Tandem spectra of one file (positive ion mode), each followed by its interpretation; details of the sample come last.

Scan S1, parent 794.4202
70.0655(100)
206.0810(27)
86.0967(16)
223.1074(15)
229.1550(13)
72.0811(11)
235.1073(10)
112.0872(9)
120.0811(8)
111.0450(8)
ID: Fragments with one fitting formula: 120.0811 C8H10N+, 112.0872 C5H10N3+, 86.0967 C5H12N+, 72.0811 C4H10N+, 70.0655 C4H8N+. Commonly read as 86.0967 (leucine or isoleucine immonium), 70.0655 (proline immonium), though other structures fit. No formula scored well. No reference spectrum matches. Retention time: 385 s.

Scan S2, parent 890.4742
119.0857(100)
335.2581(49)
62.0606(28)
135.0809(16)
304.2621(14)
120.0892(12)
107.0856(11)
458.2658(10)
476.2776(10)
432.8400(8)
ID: Fragments with one fitting formula: 135.0809 C9H11O+, 119.0857 C9H11+, 107.0856 C8H11+, 62.0606 C2H8NO+. No formula scored well. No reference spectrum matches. Retention time: 669 s.

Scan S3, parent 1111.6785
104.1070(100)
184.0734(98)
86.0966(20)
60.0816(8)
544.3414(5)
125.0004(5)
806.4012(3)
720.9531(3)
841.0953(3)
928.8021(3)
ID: Fragments with one fitting formula: 104.1070 C5H14NO+, 86.0966 C5H12N+. Commonly read as 104.1070 (choline), though other structures fit. No formula scored well. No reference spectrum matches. Retention time: 684 s.

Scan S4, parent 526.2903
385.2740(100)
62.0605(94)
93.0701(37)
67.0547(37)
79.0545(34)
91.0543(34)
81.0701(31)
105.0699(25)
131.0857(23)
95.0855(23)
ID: Probably LPE 22:6, C27H44NO7P, as [M+H]+. Retention time: 685 s.
Peaks: 385.2740 C25H37O3+ | 131.0857 C10H11+ | 105.0699 C8H9+ | 95.0855 C7H11+ | 93.0701 C7H9+ | 91.0543 C7H7+ | 81.0701 C6H9+ | 79.0545 C6H7+ | 67.0547 C5H7+ | 62.0605 C2H8NO+

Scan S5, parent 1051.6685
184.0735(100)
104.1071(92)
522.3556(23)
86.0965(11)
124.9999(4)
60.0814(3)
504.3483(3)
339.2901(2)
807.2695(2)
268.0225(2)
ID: Fragments with one fitting formula: 104.1071 C5H14NO+, 86.0965 C5H12N+. Commonly read as 104.1071 (choline), though other structures fit. No formula scored well. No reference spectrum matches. Retention time: 702 s.

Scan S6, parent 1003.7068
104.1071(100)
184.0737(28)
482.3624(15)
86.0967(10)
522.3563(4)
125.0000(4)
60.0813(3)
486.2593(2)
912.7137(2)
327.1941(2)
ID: Fragments with one fitting formula: 104.1071 C5H14NO+, 86.0967 C5H12N+. Commonly read as 104.1071 (choline), though other structures fit. No formula scored well. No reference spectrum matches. Retention time: 705 s.

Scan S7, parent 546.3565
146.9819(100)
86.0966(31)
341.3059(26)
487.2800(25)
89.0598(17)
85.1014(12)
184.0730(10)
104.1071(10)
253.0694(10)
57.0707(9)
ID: C26H54NNaO7P+; most likely C26H54NO7P as [M+Na]+. No structure assigned. Retention time: 725 s.
Peaks: 487.2800 C23H45NaO7P+ (C3H9N lost) | 341.3059 C21H41O3+ | 146.9819 C2H5NaO4P+ | 104.1071 C5H14NO+ | 86.0966 C5H12N+ | 85.1014 C6H13+ | 57.0707 C4H9+

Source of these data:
Source given for the study: 818|Bacteroides thetaiotaomicron
Mass spectrometer: Q Exactive
Extract: C18 SPE, methanol-water (1:1)
Treatment: Mayonnaise extract
Method: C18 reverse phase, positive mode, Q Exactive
Medium: PSB
Time: 0 h
Dataset: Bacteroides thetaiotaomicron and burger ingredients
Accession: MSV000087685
